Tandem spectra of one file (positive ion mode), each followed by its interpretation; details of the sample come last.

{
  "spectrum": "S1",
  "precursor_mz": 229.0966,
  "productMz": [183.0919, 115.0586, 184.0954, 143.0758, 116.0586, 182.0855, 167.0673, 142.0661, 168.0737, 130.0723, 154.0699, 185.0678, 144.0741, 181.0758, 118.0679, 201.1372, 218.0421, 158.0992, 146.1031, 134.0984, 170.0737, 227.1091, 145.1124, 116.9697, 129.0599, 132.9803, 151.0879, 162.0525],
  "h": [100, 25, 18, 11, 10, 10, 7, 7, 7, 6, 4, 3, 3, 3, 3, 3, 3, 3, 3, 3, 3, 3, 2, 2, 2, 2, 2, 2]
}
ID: [M+H]+ of C13H12N2O2; best candidate, uncertain: CC1=NC(C(=O)O)Cc2c1[nH]c1ccccc21. A better scan would help confirm this. (p = 0.66). It comes off at 187 s.
Possible structures for C13H12N2O2 [M+H]+ (probability): CC1=NC(C(=O)O)Cc2c1[nH]c1ccccc21, p=66%; something else, p=34%
Peaks: 142.0661 = C10H8N+; 183.0919 = C12H11N2+

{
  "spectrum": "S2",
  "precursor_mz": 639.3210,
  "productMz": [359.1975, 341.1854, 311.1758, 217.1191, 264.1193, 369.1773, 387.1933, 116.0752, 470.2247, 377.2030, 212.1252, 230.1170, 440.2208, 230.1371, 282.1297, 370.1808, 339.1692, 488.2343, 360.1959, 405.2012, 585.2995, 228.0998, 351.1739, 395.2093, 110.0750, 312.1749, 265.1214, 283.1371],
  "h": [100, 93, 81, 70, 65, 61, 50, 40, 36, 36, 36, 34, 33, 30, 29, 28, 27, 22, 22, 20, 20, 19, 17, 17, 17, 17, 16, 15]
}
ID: Ion C30H47N4O11+, likely [M+H]+ of C30H46N4O11; structure open. (p = 0.90). It comes off at 200 s.
Possible structures for C30H46N4O11 [M+H]+ (probability): CC(C)CC(NC(=O)C(Cc1ccccc1)NCC(=O)C(O)C(O)C(O)CO)C(=O)NC(C(=O)N1CCCC1C(=O)O)C(C)O (in silico), p=15%; something else, p=85%
Peaks: 212.1252 = C6H18N3O5+; 217.1191 = C9H17N2O4+; 230.1170 = C14H16NO2+; 264.1193 = C9H18N3O6+; 311.1758 = C19H23N2O2+; 341.1854 = C20H25N2O3+; 351.1739 = C26H23O+; 359.1975 = C20H27N2O4+; 360.1959 = C12H30N3O9+; 377.2030 = C15H29N4O7+; 387.1933 = C21H27N2O5+; 440.2208 = C26H32O6+•; 585.2995 = C28H45N2O11+

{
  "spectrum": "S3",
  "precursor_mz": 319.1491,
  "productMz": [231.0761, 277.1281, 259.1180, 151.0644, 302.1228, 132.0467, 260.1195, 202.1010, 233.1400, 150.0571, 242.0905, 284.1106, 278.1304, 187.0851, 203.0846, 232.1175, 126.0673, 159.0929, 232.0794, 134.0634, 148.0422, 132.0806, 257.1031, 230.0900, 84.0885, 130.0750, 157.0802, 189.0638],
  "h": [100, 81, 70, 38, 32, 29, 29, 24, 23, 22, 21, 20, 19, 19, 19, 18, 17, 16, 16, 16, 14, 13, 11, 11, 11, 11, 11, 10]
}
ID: Best ion formula, uncertain: C14H19N6O3+. A better scan would help confirm this. (p = 0.72). It comes off at 177 s.
Peaks: 126.0673 = C5H8N3O+; 132.0806 = C9H10N+; 159.0929 = C10H11N2+; 187.0851 = C9H9N5+•; 189.0638 = C8H7N5O+•; 230.0900 = C10H10N6O+•; 231.0761 = C12H11N2O3+; 233.1400 = C12H17N4O+; 242.0905 = C11H10N6O+•; 257.1031 = C13H13N4O2+; 259.1180 = C13H15N4O2+; 277.1281 = C13H17N4O3+

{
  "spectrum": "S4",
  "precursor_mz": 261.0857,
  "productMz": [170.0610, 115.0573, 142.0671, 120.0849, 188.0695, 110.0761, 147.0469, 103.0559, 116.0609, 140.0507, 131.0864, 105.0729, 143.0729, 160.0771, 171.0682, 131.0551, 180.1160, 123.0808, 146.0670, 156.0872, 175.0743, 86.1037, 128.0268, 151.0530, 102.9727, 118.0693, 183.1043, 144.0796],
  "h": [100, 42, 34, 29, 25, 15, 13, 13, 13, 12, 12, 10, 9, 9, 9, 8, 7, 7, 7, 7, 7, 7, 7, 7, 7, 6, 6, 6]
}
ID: Best ion formula, uncertain: C13H13N2O4+. It comes off at 176 s.

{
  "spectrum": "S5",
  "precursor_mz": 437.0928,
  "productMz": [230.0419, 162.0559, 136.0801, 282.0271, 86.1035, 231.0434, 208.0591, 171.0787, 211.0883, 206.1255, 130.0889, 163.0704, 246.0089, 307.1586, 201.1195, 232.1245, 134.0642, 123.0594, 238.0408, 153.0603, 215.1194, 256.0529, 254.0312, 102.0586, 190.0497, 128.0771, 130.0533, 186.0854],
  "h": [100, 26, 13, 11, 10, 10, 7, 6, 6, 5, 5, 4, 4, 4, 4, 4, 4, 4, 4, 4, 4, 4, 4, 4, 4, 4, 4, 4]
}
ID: The ion is C20H18N2NaO8+. A better scan would help confirm this. (p = 0.92). It comes off at 171 s.
Peaks: 162.0559 = C9H8NO2+; 163.0704 = C5H11N2O4+; 171.0787 = C10H12NaO+; 208.0591 = C8H11NNaO4+; 211.0883 = C13H11N2O+; 230.0419 = C10H9NNaO4+

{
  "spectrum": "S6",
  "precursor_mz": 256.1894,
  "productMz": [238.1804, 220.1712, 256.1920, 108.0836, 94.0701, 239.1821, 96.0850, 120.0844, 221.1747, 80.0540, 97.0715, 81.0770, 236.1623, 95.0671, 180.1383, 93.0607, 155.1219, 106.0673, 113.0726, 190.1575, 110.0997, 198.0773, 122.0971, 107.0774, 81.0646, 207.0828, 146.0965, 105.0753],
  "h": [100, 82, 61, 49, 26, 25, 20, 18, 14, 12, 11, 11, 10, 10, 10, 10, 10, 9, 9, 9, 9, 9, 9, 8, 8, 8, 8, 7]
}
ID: Ion C14H26NO3+, likely [M+H]+ of C14H25NO3; structure open. It comes off at 180 s.

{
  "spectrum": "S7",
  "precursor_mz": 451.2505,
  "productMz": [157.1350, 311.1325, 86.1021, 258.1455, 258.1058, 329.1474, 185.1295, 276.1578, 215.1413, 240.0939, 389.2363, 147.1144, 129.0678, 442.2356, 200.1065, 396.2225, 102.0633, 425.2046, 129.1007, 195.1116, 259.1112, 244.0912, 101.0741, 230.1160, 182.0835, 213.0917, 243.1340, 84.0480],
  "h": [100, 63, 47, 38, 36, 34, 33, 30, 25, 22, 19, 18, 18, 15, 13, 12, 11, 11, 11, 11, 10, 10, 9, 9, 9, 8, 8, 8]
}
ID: Best ion formula, uncertain: C20H36N4NaO6+. Another ion of the same compound would help confirm this. (p = 0.74). It comes off at 184 s.
Peaks: 157.1350 = C8H17N2O+; 200.1065 = C13H14NO+; 213.0917 = C14H13O2+; 215.1413 = C13H20NaO+; 230.1160 = C12H17NNaO2+; 244.0912 = C7H15N3NaO5+; 258.1058 = C8H17N3NaO5+; 311.1325 = C11H20N4NaO5+; 329.1474 = C13H21N4O6+

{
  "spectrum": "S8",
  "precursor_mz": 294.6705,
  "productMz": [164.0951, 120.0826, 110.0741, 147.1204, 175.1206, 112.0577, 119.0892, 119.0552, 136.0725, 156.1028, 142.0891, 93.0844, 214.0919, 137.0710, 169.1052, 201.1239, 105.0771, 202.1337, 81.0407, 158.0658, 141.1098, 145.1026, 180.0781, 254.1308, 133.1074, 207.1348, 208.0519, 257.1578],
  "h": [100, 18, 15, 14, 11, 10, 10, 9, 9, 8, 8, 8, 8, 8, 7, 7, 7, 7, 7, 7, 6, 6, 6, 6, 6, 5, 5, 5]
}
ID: Not annotated. It comes off at 152 s.

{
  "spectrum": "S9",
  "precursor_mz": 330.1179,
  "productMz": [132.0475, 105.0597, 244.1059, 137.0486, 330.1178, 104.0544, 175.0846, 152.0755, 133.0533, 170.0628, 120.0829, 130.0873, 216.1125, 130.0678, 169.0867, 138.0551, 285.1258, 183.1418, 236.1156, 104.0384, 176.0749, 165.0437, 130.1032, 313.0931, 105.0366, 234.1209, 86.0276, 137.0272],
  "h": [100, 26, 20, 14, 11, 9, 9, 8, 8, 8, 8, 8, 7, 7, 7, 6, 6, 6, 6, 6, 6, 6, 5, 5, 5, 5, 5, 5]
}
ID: Best ion formula, uncertain: C15H16N5O4+. A better scan would help confirm this. Some main peaks are unassigned, so the spectrum may be mixed. It comes off at 183 s.

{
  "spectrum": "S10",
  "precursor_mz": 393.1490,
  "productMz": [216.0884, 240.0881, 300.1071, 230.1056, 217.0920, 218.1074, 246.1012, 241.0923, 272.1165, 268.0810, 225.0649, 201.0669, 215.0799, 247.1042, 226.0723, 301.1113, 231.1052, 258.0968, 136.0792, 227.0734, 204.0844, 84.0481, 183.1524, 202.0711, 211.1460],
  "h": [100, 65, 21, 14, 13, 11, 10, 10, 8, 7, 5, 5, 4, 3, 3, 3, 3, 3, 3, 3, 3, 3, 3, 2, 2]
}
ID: [M+H]+ of C16H20N6O6; best candidate, uncertain: COC(=O)NC(C(=O)OC)C(O)Cc1c(C)nc2n(C)c3nc[nH]c3c(=O)n12. (p = 0.63). It comes off at 186 s.
Possible structures for C16H20N6O6 [M+H]+ (probability): COC(=O)NC(C(=O)OC)C(O)Cc1c(C)nc2n(C)c3nc[nH]c3c(=O)n12, p=63%; COC(=O)NC(CC(O)c1c(C)nc2n(C)c3nc[nH]c3c(=O)n12)C(=O)OC (in silico), p=3%; something else, p=34%
Peaks: 201.0669 = C11H9N2O2+; 246.1012 = C13H14N2O3+•; 268.0810 = C12H14NO6+; 300.1071 = C11H16N4O6+•

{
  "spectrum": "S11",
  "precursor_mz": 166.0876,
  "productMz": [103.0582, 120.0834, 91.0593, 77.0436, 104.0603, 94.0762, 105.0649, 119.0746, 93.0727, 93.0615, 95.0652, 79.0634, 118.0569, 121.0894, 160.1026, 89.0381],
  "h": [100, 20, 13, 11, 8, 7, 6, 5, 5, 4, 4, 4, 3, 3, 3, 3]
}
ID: Best ion formula, uncertain: C9H12NO2+. Some main peaks are unassigned, so the spectrum may be mixed. It comes off at 62 s.

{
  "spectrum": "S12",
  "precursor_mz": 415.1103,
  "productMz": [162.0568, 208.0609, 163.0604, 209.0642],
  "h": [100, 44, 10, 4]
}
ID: The ion is C20H19N2O8+. Another ion of the same compound would help confirm this. Some main peaks are unassigned, so the spectrum may be mixed. It comes off at 169 s.

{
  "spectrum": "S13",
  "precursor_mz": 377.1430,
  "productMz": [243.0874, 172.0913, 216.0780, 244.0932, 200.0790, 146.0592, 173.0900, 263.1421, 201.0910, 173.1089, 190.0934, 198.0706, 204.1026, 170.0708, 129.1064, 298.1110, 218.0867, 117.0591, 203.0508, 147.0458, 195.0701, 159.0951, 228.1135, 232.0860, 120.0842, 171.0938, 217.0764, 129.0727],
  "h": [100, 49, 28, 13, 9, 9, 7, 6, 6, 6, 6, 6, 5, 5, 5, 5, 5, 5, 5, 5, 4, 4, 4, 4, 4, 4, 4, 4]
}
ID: [M+H]+ of C17H20N4O6, probably Riboflavin, Cc1cc2nc3c(=O)[nH]c(=O)nc-3n(CC(O)C(O)C(O)CO)c2cc1C. Class: Pteridines and derivatives. (p = 0.87). It comes off at 190 s.
Possible structures for C17H20N4O6 [M+H]+ (probability): Riboflavin, Cc1cc2nc3c(=O)[nH]c(=O)nc-3n(CC(O)C(O)C(O)CO)c2cc1C, p=87%; something else, p=13%
Peaks: 170.0708 = C10H8N3+; 173.1089 = C11H13N2+; 201.0910 = C13H13O2+; 204.1026 = C12H14NO2+; 216.0780 = C11H10N3O2+; 228.1135 = C13H14N3O+; 232.0860 = C15H10N3+

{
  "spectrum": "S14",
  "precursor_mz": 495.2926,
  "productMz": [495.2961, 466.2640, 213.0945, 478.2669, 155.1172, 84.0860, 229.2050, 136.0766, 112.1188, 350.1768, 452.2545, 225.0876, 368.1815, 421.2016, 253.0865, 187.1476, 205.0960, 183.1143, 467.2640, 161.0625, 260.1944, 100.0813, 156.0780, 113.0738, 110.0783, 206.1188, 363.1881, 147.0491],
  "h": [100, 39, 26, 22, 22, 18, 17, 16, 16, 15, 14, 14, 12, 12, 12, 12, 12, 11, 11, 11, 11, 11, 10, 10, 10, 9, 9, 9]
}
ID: Ion C28H39N4O4+, likely [M+H]+ of C28H38N4O4; structure open. A better scan would help confirm this. (p = 0.89). It comes off at 192 s.
Peaks: 136.0766 = C8H10NO+; 155.1172 = C8H15N2O+; 156.0780 = C6H10N3O2+; 183.1143 = C9H15N2O2+; 187.1476 = C14H19+; 205.0960 = C11H13N2O2+; 206.1188 = C12H16NO2+; 225.0876 = C10H13N2O4+; 253.0865 = C16H13O3+; 350.1768 = C22H24NO3+; 363.1881 = C26H23N2+; 421.2016 = C24H27N3O4+•; 452.2545 = C26H34N3O4+; 467.2640 = C26H35N4O4+; 495.2961 = precursor

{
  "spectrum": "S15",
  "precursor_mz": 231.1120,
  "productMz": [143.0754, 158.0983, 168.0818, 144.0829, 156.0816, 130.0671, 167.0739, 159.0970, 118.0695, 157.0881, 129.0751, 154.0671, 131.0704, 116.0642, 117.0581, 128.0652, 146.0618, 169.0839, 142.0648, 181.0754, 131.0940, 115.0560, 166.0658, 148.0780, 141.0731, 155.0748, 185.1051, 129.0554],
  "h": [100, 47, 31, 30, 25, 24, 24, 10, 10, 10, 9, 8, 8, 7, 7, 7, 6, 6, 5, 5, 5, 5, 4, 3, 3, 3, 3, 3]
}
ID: The ion is C13H15N2O2+. Some main peaks are unassigned, so the spectrum may be mixed. It comes off at 177 s.

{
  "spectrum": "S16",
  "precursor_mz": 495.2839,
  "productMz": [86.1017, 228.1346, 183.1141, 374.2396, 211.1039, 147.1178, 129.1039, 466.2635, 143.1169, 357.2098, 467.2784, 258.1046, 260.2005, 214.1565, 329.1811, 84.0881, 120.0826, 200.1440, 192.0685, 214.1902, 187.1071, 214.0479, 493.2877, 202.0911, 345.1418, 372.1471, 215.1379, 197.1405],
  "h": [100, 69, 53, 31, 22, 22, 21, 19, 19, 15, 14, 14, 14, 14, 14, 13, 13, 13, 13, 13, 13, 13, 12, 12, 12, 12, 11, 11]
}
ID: By mass alone: 147.1178 C11H15+. It comes off at 193 s.

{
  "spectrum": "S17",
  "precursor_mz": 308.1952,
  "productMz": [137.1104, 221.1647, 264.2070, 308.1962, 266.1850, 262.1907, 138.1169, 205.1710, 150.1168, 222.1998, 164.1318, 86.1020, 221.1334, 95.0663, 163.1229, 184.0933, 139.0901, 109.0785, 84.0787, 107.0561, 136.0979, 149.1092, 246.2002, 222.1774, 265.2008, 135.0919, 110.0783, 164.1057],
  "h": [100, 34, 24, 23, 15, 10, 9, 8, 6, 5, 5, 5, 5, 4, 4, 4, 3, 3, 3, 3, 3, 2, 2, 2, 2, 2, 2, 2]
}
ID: Best ion formula, uncertain: C16H26N3O3+. A better scan would help confirm this. It comes off at 149 s.

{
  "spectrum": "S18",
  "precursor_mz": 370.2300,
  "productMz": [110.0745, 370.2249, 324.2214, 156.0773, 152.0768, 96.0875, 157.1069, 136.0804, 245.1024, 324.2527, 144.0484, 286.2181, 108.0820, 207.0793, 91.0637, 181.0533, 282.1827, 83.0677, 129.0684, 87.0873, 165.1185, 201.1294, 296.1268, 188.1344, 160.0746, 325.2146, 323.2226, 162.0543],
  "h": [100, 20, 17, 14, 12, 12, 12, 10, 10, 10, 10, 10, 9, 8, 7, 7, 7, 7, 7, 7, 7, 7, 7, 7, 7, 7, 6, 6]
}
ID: Best ion formula, uncertain: C18H32N3O5+. A better scan would help confirm this. Some main peaks are unassigned, so the spectrum may be mixed. It comes off at 196 s.

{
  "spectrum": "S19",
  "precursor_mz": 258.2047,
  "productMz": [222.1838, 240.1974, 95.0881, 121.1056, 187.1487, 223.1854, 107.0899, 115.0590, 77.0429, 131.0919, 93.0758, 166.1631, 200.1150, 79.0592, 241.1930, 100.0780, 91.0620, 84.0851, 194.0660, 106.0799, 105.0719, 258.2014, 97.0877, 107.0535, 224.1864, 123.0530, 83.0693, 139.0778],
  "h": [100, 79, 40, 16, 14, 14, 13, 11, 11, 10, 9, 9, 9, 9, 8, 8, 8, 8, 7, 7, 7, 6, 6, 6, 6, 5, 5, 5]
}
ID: Ion C14H28NO3+, likely [M+H]+ of C14H27NO3; structure open. It comes off at 200 s.

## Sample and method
Organism or sample type: Mus musculus
Mass spectrometer: maXis 4G
Treatment: taurocholic acid gavage
Material: feces
Extract: methanol-water (7:3)
Study: Bile acids gavage experiment
Accession: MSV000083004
